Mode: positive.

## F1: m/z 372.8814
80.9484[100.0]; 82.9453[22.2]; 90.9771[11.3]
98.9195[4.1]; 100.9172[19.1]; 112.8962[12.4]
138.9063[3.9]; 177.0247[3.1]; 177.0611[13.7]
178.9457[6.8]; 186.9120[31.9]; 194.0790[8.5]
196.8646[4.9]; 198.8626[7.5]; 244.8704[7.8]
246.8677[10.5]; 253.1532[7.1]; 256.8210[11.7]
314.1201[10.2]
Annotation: Reads as inorganic or metal-containing ion. Retention time: 16 s.

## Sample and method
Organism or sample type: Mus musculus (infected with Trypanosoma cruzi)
Acquired on: Q Exactive
Preparation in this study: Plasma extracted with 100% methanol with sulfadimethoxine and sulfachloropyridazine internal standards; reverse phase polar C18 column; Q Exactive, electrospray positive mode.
Method: polar C18, positive mode, Q Exactive
Extract: methanol (100%)
Material: blood plasma
Latitude and longitude as deposited: 35.19 N, 97.44 W
Treatment: carnitine
Health: acute Chagas disease
Project: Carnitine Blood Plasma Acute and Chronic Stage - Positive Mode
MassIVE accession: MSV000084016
